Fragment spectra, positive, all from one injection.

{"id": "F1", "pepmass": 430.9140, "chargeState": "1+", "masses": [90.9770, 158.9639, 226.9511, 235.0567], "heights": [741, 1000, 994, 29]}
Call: Reads as inorganic or metal-containing ion. (p = 0.80). RT 1.8 min.

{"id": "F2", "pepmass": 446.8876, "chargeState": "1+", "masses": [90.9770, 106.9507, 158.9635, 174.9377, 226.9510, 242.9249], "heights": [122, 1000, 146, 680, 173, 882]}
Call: Reads as inorganic or metal-containing ion. (p = 0.80). RT 1.8 min.

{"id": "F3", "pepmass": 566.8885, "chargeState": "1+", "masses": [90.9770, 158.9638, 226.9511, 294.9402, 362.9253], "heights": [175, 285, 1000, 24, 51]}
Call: Reads as inorganic or metal-containing ion. (p = 0.80). RT 1.8 min.

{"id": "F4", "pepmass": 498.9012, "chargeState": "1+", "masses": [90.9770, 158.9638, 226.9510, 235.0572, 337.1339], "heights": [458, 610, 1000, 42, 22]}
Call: Reads as salt cluster ion (C7H3O10F6Na6+). (p = 0.96). RT 1.8 min.

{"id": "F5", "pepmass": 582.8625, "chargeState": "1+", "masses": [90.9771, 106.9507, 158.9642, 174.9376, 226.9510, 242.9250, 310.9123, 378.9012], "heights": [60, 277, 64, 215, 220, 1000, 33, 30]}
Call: Reads as inorganic or metal-containing ion. (p = 0.80). RT 1.8 min.

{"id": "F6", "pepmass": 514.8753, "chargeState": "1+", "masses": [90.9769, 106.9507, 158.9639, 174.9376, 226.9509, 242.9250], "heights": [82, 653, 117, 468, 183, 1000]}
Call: Reads as inorganic or metal-containing ion. (p = 0.80). RT 1.8 min.

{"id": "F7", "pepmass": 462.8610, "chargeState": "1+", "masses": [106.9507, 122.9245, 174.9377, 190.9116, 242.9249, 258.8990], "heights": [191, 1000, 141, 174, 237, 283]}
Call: Reads as inorganic or metal-containing ion. (p = 0.80). RT 1.8 min.

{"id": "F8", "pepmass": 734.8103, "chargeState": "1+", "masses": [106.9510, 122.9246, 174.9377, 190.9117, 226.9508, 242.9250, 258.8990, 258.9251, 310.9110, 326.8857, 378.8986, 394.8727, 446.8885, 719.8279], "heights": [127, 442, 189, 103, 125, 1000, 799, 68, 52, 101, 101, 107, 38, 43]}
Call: Reads as salt cluster ion (C10O10F15Na4K2+). (p = 0.88). RT 1.8 min.

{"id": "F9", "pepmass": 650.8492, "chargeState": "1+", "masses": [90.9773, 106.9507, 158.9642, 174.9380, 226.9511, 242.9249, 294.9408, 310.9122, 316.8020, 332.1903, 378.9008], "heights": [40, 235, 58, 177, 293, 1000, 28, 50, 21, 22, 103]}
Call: Reads as inorganic or metal-containing ion. (p = 0.80). RT 1.8 min.

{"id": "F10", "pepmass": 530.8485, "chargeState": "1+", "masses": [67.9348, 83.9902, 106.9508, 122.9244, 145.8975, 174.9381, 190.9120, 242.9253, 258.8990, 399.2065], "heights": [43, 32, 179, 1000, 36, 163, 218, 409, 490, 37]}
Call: Reads as inorganic or metal-containing ion. (p = 0.80). RT 1.8 min.

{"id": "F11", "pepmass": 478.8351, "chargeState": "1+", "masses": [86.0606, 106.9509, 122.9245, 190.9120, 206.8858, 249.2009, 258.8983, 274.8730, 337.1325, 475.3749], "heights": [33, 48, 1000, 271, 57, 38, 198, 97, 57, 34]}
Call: Reads as inorganic or metal-containing ion. (p = 0.80). RT 1.8 min.

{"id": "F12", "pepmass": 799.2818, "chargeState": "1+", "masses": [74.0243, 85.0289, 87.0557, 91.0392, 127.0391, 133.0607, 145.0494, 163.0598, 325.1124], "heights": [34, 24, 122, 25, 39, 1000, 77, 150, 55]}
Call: By mass alone: 145.0494 C6H9O4+, 87.0557 C3H7N2O+. RT 1.8 min.

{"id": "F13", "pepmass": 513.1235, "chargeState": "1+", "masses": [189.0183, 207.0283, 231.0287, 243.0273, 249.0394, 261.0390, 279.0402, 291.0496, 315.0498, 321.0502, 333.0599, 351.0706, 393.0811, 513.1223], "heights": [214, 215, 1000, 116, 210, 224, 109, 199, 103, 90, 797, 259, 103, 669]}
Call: Precursor loses C6H10O5 to 351.0706, C6H12O6 to 333.0599, C12H20O10 to 189.0183. RT 1.9 min.

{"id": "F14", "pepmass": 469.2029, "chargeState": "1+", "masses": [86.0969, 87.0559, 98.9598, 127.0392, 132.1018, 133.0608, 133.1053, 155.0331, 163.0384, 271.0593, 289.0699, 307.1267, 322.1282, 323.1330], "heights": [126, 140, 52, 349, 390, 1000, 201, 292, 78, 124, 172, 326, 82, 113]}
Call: By mass alone: 132.1018 C6H14NO2+, 127.0392 C6H7O3+, 86.0969 C5H12N+. RT 1.9 min.

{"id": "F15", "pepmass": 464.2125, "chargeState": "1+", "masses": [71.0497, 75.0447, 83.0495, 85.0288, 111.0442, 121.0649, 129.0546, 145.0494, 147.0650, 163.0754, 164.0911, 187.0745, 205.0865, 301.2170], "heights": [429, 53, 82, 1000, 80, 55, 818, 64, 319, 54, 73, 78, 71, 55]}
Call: Tentatively CC1OC(OCC2OC(OCCc3ccc(O)cc3)C(O)C(O)C2O)C(O)C(O)C1O or a related isomer (C20H30O11, [M+NH4]+). (p = 0.51). RT 2.1 min.
Ranked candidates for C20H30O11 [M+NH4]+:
  0.08 crosatoside B, CC1OC(OC2C(OCCc3ccc(O)cc3)OC(CO)C(O)C2O)C(O)C(O)C1O
  0.07 CC1OC(OCC2OC(Oc3ccc(CCO)cc3)C(O)C(O)C2O)C(O)C(O)C1O
  0.05 CC1OC(OCC2OC(OCCc3ccc(O)cc3)C(O)C(O)C2O)C(O)C(O)C1O
  0.80 none of these
Peaks:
  205.0865: C12H13O3+
  164.0911: C6H14NO4+
  163.0754: C10H11O2+
  147.0650: C6H11O4+
  145.0494: C6H9O4+
  129.0546: C6H9O3+
  121.0649: C8H9O+
  111.0442: C6H7O2+
  85.0288: C4H5O2+
  83.0495: C5H7O+
  75.0447: C3H7O2+
  71.0497: C4H7O+

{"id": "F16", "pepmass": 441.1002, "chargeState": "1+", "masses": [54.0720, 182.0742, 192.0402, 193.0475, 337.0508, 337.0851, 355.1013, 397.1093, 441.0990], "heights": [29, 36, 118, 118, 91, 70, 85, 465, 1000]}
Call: Ion C17H22NaO12+, likely [M+Na]+ of C17H22O12; structure open. RT 2.1 min.

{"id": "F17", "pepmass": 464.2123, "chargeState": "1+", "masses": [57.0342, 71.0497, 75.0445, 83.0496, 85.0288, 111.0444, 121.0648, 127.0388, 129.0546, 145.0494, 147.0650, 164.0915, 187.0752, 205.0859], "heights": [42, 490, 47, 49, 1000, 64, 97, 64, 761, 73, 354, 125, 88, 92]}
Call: Tentatively CC1OC(OCC2OC(OCCc3ccc(O)cc3)C(O)C(O)C2O)C(O)C(O)C1O or a related isomer (C20H30O11, [M+NH4]+). (p = 0.51). RT 3.5 min.
Ranked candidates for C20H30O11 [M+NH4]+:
  0.08 crosatoside B, CC1OC(OC2C(OCCc3ccc(O)cc3)OC(CO)C(O)C2O)C(O)C(O)C1O
  0.07 CC1OC(OCC2OC(Oc3ccc(CCO)cc3)C(O)C(O)C2O)C(O)C(O)C1O
  0.05 CC1OC(OCC2OC(OCCc3ccc(O)cc3)C(O)C(O)C2O)C(O)C(O)C1O
  0.80 none of these
Peaks:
  205.0859: C12H13O3+
  187.0752: C12H11O2+
  164.0915: C6H14NO4+
  147.0650: C6H11O4+
  145.0494: C6H9O4+
  129.0546: C6H9O3+
  127.0388: C6H7O3+
  121.0648: C8H9O+
  111.0444: C6H7O2+
  85.0288: C4H5O2+
  83.0496: C5H7O+
  75.0445: C3H7O2+
  71.0497: C4H7O+
  57.0342: C3H5O+

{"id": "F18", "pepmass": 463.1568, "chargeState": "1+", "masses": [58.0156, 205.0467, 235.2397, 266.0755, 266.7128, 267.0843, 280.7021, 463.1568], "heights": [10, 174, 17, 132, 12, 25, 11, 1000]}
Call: Tentatively COc1cc(C(O)C(CO)Oc2c(OC)cc(C(O)C(O)CO)cc2OC)ccc1O (C21H28O10, [M+Na]+). (p = 0.60). RT 3.6 min.
Ranked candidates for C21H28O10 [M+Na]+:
  0.60 COc1cc(C(O)C(CO)Oc2c(OC)cc(C(O)C(O)CO)cc2OC)ccc1O
  0.40 none of these
Peaks:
  463.1568: C21H28NaO10+ precursor
  267.0843: C11H16NaO6+ (C10H12O4 lost)
  266.0755: C11H15NaO6+•
  205.0467: C9H10NaO4+

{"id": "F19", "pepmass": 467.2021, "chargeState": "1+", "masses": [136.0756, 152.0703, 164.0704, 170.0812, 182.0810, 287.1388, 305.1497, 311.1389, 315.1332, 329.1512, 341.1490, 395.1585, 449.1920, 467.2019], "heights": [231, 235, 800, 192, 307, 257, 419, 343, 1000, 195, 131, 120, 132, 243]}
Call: Ion C22H31N2O9+, likely [M+H]+ of C22H30N2O9; structure open. A better scan would help confirm this. (p = 0.72). RT 3.7 min.
Peaks:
  467.2019: C22H31N2O9+ precursor
  449.1920: C22H29N2O8+ (H2O lost)
  395.1585: C19H25NO8+•
  341.1490: C19H21N2O4+ (C3H10O5 lost)
  305.1497: C16H21N2O4+ (C6H10O5 lost)
  287.1388: C16H19N2O3+ (C6H12O6 lost)
  182.0810: C9H12NO3+
  170.0812: C8H12NO3+
  164.0704: C9H10NO2+
  152.0703: C8H10NO2+
  136.0756: C8H10NO+

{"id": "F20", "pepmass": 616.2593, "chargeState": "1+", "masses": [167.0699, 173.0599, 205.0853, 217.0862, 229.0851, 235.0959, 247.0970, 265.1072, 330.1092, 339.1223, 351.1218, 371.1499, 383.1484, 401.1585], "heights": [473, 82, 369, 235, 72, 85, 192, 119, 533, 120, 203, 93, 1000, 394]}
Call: Ion C28H42NO14+, likely [M+NH4]+ of C28H38O14; structure open. Likely class: Lignan glycosides. (p = 0.99). RT 3.7 min.
Peaks:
  330.1092: C18H18O6+•
  265.1072: C14H17O5+
  247.0970: C14H15O4+
  235.0959: C13H15O4+
  217.0862: C13H13O3+
  205.0853: C12H13O3+
  173.0599: C11H9O2+
  167.0699: C9H11O3+

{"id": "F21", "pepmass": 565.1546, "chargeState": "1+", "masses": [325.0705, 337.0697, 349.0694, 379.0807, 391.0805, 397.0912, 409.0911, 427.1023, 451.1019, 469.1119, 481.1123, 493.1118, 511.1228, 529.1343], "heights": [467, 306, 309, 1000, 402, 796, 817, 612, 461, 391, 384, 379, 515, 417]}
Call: Ion formula C26H29O14+; adduct and structure open. Likely class: Flavonoids. (p = 1.00). RT 3.9 min.
Peaks:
  529.1343: C26H25O12+ (2 H2O lost)
  511.1228: C26H23O11+ (3 H2O lost)
  481.1123: C25H21O10+ (CH8O4 lost)
  451.1019: C24H19O9+ (C2H10O5 lost)
  427.1023: C22H19O9+ (C4H10O5 lost)
  397.0912: C21H17O8+ (C5H12O6 lost)
  325.0705: C18H13O6+

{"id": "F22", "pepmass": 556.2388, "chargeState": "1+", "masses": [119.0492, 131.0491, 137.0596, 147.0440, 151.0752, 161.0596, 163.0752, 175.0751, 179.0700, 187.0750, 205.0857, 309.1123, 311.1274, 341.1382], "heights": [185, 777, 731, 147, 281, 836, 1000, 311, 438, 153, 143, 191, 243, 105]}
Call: Tentatively COc1cc(C(OC2OC(CO)C(O)C(O)C2O)C(CO)Oc2ccc(C=CCO)cc2OC)ccc1O or a related isomer (C26H34O12, [M+NH4]+). (p = 0.53). RT 3.9 min.
Ranked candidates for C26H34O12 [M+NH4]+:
  0.30 Citrusin A, COc1cc(C=CCO)ccc1OC(CO)C(O)c1ccc(OC2OC(CO)C(O)C(O)C2O)c(OC)c1
  0.13 COc1ccc(C(OC2OC(CO)C(O)C(O)C2O)C(CO)Oc2ccc(C=CCO)cc2OC)cc1O
  0.11 COc1cc(C(OC2OC(CO)C(O)C(O)C2O)C(CO)Oc2ccc(C=CCO)cc2OC)ccc1O
  0.07 COc1cc(C(O)C(CO)Oc2ccc(C=CCOC3OC(CO)C(O)C(O)C3O)cc2OC)ccc1O
  0.07 COc1cc(C(O)C(COC2OC(CO)C(O)C(O)C2O)Oc2ccc(C=CCO)cc2OC)ccc1O
  0.32 none of these
Peaks:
  205.0857: C12H13O3+
  187.0750: C12H11O2+
  179.0700: C10H11O3+
  175.0751: C11H11O2+
  163.0752: C10H11O2+
  161.0596: C10H9O2+
  151.0752: C9H11O2+
  147.0440: C9H7O2+
  137.0596: C8H9O2+
  131.0491: C9H7O+
  119.0492: C8H7O+

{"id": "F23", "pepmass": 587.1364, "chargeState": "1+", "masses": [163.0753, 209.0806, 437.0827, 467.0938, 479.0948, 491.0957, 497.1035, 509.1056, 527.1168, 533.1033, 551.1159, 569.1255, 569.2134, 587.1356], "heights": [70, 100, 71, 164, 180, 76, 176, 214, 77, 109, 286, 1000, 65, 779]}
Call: Tentatively Schaftoside, O=c1cc(-c2ccc(O)cc2)oc2c(C3OCC(O)C(O)C3O)c(O)c(C3OC(CO)C(O)C(O)C3O)c(O)c12 (C26H28O14, [M+Na]+). Likely class: Flavonoids. (p = 0.61). RT 3.9 min.
Ranked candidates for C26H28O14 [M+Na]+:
  0.61 Schaftoside, O=c1cc(-c2ccc(O)cc2)oc2c(C3OCC(O)C(O)C3O)c(O)c(C3OC(CO)C(O)C(O)C3O)c(O)c12
  0.11 Isoschaftoside, O=c1cc(-c2ccc(O)cc2)oc2c(C3OC(CO)C(O)C(O)C3O)c(O)c(C3OCC(O)C(O)C3O)c(O)c12
  0.03 COc1ccc(-c2cc(=O)c3c(O)c(C4OCC(O)C(O)C4O)c(O)c(C4OCC(O)C(O)C4O)c3o2)cc1O
  0.25 none of these
Peaks:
  587.1356: C26H28NaO14+ precursor
  569.1255: C26H26NaO13+ (H2O lost)
  527.1168: C24H24NaO12+ (C2H4O2 lost)
  509.1056: C24H22NaO11+ (C2H6O3 lost)
  479.0948: C23H20NaO10+ (C3H8O4 lost)
  209.0806: C11H13O4+
  163.0753: C10H11O2+

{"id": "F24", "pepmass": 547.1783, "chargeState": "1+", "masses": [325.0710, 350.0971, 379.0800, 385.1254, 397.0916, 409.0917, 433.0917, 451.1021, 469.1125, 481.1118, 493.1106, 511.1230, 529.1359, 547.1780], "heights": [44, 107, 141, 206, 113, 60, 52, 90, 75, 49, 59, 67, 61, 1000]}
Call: Ion formula C25H32NaO12+; adduct and structure open. A better scan would help confirm this. RT 3.9 min.

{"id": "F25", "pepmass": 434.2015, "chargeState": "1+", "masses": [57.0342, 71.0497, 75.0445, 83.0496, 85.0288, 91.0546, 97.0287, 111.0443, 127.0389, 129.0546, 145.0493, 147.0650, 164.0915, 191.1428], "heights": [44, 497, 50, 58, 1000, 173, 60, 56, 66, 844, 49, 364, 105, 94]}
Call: Tentatively CC1OC(OC2C(OCc3ccccc3)OC(CO)C(O)C2O)C(O)C(O)C1O or a related isomer (C19H28O10, [M+NH4]+). Likely class: Organooxygen compounds. (p = 0.52). RT 3.9 min.
Ranked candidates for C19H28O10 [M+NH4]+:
  0.15 hydrangeifolin I, CC1OC(OCC2OC(OCc3ccccc3)C(O)C(O)C2O)C(O)C(O)C1O
  0.12 CC1OC(OC2C(OCc3ccccc3)OC(CO)C(O)C2O)C(O)C(O)C1O
  0.73 none of these
Peaks:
  191.1428: C13H19O+
  164.0915: C6H14NO4+
  147.0650: C6H11O4+
  145.0493: C6H9O4+
  129.0546: C6H9O3+
  127.0389: C6H7O3+
  111.0443: C6H7O2+
  97.0287: C5H5O2+
  91.0546: C7H7+
  85.0288: C4H5O2+
  83.0496: C5H7O+
  75.0445: C3H7O2+
  71.0497: C4H7O+
  57.0342: C3H5O+

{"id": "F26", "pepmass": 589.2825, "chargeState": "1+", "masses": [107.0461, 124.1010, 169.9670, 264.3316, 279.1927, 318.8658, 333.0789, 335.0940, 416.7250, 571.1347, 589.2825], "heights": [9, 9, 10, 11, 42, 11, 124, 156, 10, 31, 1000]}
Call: Ion formula probably C26H46NaO13+. RT 4.0 min.

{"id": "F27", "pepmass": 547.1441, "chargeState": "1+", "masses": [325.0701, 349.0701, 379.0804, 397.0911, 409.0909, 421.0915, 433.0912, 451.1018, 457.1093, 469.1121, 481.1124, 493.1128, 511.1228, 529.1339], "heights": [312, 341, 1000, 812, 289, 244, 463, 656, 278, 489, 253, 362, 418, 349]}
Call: Ion formula C26H27O13+; adduct and structure open. Likely class: Flavonoids. (p = 1.00). RT 4.0 min.
Peaks:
  529.1339: C26H25O12+ (H2O lost)
  511.1228: C26H23O11+ (2 H2O lost)
  493.1128: C26H21O10+ (3 H2O lost)
  481.1124: C25H21O10+ (CH6O3 lost)
  469.1121: C24H21O10+ (C2H6O3 lost)
  451.1018: C24H19O9+ (C2H8O4 lost)
  433.0912: C24H17O8+ (C2H10O5 lost)
  421.0915: C23H17O8+ (C3H10O5 lost)
  397.0911: C21H17O8+ (C5H10O5 lost)
  349.0701: C20H13O6+ (C6H14O7 lost)
  325.0701: C18H13O6+

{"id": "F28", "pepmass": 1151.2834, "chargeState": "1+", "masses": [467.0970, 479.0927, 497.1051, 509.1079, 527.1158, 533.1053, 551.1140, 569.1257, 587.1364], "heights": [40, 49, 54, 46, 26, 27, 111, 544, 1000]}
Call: Ion formula C52H56NaO28+; adduct and structure open. Much of the strong signal is not assigned to this ion. RT 4.0 min.

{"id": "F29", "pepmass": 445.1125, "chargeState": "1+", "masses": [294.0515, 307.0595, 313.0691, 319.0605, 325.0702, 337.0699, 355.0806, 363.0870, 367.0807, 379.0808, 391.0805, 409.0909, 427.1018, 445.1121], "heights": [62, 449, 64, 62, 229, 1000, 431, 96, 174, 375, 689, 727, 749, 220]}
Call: Ion formula C22H21O10+; adduct and structure open. (p = 0.99). RT 4.0 min.
Peaks:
  445.1121: C22H21O10+ precursor
  427.1018: C22H19O9+ (H2O lost)
  391.0805: C22H15O7+ (3 H2O lost)
  379.0808: C21H15O7+ (CH6O3 lost)
  367.0807: C20H15O7+ (C2H6O3 lost)
  363.0870: C21H15O6+ (CH6O4 lost)
  355.0806: C19H15O7+ (C3H6O3 lost)
  325.0702: C18H13O6+ (C4H8O4 lost)
  319.0605: C19H11O5+ (C3H10O5 lost)
  307.0595: C18H11O5+ (C4H10O5 lost)

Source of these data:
Source: Thunbergia battiscombei
MS platform: Orbitrap Fusion
Material: stem
Setting: botanical garden, adult live plants
Dataset: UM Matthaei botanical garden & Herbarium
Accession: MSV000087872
